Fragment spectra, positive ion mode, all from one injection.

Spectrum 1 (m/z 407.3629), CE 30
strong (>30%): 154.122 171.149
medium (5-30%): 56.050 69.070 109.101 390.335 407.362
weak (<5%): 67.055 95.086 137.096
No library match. Formula: undetermined. Small ions: 109.101 C8H13+, 69.070 C5H9+, 56.050 C3H6N+.

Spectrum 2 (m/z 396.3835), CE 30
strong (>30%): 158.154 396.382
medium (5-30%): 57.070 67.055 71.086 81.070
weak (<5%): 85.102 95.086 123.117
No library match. Formula: undetermined. Small ions: 81.070 C6H9+, 71.086 C5H11+, 67.055 C5H7+, 57.070 C4H9+.

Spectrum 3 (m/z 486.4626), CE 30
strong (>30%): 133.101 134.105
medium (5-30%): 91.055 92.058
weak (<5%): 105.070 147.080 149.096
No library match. Formula: undetermined. Small ions: 133.101 C10H13+, 91.055 C7H7+. Commonly read as 91.055 (benzyl or tropylium), though other structures fit.

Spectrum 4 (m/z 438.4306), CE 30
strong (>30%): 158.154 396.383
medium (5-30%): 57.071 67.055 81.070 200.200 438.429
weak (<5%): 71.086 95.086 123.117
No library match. Formula: undetermined. Small ions: 81.070 C6H9+, 67.055 C5H7+, 57.071 C4H9+.

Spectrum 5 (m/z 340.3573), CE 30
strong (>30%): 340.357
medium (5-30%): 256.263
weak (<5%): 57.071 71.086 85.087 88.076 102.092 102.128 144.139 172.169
Fragments: 172.169 C10H22NO+, 102.128 C6H16N+, 102.092 C5H12NO+, 88.076 C4H10NO+, 71.086 C5H11+, 57.071 C4H9+. The ion is C22H46NO+.

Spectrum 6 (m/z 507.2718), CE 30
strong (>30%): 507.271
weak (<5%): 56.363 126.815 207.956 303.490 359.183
The ion is C29H40NaO6+. This ion alone may not settle the call.

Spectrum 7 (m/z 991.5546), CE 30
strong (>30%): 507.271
Likely CCCc1ccc(C2OC(C(O)CO)C3OC(c4ccc(CCC)cc4)OC(CCC)C3O2)cc1 (C29H40O6, [2M+Na]+). This ion alone may not settle the call.

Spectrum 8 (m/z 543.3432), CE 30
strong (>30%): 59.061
The ion is C31H47N2O6+. This ion alone may not settle the call.

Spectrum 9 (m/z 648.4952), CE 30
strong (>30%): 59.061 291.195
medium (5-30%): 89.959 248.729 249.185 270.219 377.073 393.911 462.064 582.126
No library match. Formula candidates: C37H66N3O6+, score 0.19. Small ions: 59.061 C2H7N2+.

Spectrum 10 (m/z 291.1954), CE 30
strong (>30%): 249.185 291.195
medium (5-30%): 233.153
The ion is C18H27O3+.

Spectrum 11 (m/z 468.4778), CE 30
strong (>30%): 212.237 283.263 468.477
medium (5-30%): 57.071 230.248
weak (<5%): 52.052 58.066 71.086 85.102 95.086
Fragments: 212.237 C14H30N+, 57.071 C4H9+. Best ion formula, uncertain: C30H62NO2+.

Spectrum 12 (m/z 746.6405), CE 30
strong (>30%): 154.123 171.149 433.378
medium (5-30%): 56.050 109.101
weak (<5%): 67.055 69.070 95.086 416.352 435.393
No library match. Formula: undetermined. Small ions: 109.101 C8H13+, 56.050 C3H6N+.

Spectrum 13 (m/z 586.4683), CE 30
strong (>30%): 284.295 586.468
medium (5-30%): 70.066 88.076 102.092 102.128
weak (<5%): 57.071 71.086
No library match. Formula: undetermined. Small ions: 102.128 C6H16N+, 102.092 C5H12NO+, 88.076 C4H10NO+, 70.066 C4H8N+.

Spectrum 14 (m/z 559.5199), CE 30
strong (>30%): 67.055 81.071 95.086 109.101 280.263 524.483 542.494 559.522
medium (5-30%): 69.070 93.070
Best ion formula, uncertain: C36H67N2O2+.

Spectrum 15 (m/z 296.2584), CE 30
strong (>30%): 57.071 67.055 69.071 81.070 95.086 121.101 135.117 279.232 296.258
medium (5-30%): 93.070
The ion is C18H34NO2+.

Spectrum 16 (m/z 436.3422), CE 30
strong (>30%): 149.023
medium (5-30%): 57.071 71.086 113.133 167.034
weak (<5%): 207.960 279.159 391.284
Main product ions: 167.034 C8H7O4+, 149.023 C8H5O3+, 71.086 C5H11+, 57.071 C4H9+. Ion C26H46NO4+, likely [M+NH4]+ of C26H42O4; structure open.
Chance of each structure for C26H42O4 [M+NH4]+: Dinonyl phthalate, CCCCCCCCCOC(=O)c1ccccc1C(=O)OCCCCCCCCC, p=11% | Octyl decyl phthalate, CCCCCCCCCCOC(=O)c1ccccc1C(=O)OCCCCCCCC, p=5% | 1-O-heptyl 2-O-undecyl benzene-1,2-dicarboxylate, CCCCCCCCCCCOC(=O)c1ccccc1C(=O)OCCCCCCC, p=4% | bis(2-ethylheptyl) benzene-1,2-dicarboxylate, CCCCCC(CC)COC(=O)c1ccccc1C(=O)OCC(CC)CCCCC, p=3% | other, p=77%

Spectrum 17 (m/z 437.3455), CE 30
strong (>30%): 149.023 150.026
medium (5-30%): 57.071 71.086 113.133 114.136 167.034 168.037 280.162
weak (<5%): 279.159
Ion C26H46NO4+, likely [M+NH4]+ of C26H42O4; structure open. Likely class: Benzene and substituted derivatives. What was isolated is the M+1 isotope of that ion.

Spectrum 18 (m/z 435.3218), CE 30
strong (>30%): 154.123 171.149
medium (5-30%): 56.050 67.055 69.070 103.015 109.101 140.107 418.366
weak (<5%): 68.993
Peaks explained: 171.149 C9H19N2O+, 154.123 C9H16NO+. Best ion formula, uncertain: C25H43N2O4+.

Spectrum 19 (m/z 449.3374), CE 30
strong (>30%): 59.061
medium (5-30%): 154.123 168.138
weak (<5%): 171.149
Best ion formula, uncertain: C26H45N2O4+.

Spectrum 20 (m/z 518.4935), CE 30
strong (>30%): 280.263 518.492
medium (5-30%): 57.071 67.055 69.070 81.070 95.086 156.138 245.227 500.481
Assigned ions: 156.138 C9H18NO+, 95.086 C7H11+, 81.070 C6H9+, 67.055 C5H7+. The ion is C34H64NO2+.

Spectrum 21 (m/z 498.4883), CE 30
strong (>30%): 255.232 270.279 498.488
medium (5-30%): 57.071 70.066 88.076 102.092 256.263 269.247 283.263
The ion is C31H64NO3+.

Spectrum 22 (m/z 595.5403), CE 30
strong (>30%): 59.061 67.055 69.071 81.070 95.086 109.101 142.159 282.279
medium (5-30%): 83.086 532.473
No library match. Formula: undetermined. Small ions: 95.086 C7H11+, 81.070 C6H9+, 69.071 C5H9+, 67.055 C5H7+, 59.061 C2H7N2+.

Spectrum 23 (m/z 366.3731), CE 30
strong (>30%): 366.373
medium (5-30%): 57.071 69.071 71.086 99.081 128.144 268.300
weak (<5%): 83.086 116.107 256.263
Ion C24H48NO+, likely [M+H]+ of C24H47NO; structure open.

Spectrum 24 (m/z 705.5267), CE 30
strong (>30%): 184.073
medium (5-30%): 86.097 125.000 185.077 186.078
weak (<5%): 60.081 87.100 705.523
[M+H]+ of PC 30:1, C38H74NO8P. What was isolated is the M+1 isotope of that ion.

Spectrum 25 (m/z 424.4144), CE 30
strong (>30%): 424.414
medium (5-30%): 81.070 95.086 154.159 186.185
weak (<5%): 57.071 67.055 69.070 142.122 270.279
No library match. Formula: undetermined. Small ions: 95.086 C7H11+, 81.070 C6H9+, 69.070 C5H9+, 67.055 C5H7+, 57.071 C4H9+.

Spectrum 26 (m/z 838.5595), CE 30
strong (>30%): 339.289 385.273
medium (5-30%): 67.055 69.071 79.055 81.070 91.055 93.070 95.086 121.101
The ion is C46H81NO10P+. Likely class: Glycerophospholipids.

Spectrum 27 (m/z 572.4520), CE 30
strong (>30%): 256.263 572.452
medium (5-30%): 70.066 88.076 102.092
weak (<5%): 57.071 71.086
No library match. Formula: undetermined. Small ions: 102.092 C5H12NO+, 88.076 C4H10NO+, 70.066 C4H8N+.

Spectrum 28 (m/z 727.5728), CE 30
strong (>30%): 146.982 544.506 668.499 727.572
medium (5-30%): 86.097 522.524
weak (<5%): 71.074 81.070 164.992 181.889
Ion C39H81N2NaO6P+, likely [M+Na]+ of C39H81N2O6P; structure open.

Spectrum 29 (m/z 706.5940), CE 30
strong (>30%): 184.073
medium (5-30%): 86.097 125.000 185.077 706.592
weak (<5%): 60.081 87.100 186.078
The ion is C39H82N2O6P+. What was isolated is the M+1 isotope of that ion.

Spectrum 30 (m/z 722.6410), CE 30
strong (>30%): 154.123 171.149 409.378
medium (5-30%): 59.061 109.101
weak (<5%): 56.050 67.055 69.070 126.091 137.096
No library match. Formula: undetermined. Small ions: 109.101 C8H13+, 59.061 C2H7N2+.

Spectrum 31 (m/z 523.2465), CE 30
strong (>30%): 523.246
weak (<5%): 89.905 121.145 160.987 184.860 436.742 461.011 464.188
Best ion formula, uncertain: C29H40KO6+. This ion alone may not settle the call.

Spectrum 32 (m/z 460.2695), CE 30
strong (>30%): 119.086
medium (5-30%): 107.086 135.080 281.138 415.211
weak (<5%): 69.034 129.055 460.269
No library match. Formula: undetermined. Small ions: 135.080 C9H11O+, 119.086 C9H11+, 107.086 C8H11+.

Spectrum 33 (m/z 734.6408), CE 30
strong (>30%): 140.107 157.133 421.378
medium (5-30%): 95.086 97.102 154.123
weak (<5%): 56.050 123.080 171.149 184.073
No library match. Formula: undetermined. Small ions: 97.102 C7H13+, 95.086 C7H11+.

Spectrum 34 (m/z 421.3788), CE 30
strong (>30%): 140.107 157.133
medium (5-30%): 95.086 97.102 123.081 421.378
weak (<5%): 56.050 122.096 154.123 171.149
Best ion formula, uncertain: C26H49N2O2+.
